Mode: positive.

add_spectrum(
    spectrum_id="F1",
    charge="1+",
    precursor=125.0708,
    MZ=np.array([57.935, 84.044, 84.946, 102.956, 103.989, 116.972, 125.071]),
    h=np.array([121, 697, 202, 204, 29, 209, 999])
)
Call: The ion is C6H9N2O+. tR 3.1 min.

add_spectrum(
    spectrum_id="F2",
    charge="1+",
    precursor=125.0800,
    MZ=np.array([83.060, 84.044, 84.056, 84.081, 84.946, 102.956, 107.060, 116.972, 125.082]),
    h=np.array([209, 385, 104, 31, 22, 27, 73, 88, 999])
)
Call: Ion C5H9N4+, likely [M+H]+ of C5H8N4; structure open. tR 5.7 min.

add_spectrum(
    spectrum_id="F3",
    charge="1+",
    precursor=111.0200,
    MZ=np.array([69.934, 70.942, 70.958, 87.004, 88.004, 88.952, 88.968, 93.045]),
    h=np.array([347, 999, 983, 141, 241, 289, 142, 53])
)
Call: Likely inorganic or metal-containing ion. tR 9.7 min.

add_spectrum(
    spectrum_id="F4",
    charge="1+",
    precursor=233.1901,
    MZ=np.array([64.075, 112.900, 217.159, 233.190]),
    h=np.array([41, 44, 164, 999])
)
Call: Ion C16H25O+, likely [M+H]+ of C16H24O; structure open. tR 10.5 min.
Annotated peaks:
m/z 233.190 C16H25O+ (precursor)
m/z 217.159 C15H21O+ (loss of CH4)
Candidates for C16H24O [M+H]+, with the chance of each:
0.28 1-(2,6,6-Trimethyl-2-cyclohexen-1-yl)-1,6-heptadien-3-one, C=CCCC(=O)C=CC1C(C)=CCCC1(C)C
0.72 other

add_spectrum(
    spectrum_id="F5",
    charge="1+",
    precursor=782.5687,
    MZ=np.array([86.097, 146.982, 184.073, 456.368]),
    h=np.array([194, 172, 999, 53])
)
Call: Ion formula probably C42H82NNaO8P+. A better scan would help confirm this. tR 13.7 min.
Annotated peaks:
m/z 456.368 C26H50NO5+
m/z 146.982 C2H5NaO4P+
m/z 86.097 C5H12N+

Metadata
Instrument: Q Exactive
Study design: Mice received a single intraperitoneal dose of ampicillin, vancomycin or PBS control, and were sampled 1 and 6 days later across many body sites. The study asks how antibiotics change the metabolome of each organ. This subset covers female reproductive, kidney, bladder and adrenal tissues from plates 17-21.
Run type: blank
Method: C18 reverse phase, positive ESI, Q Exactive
Dataset: ABX 3D Mouse Plates 17-21
Accession: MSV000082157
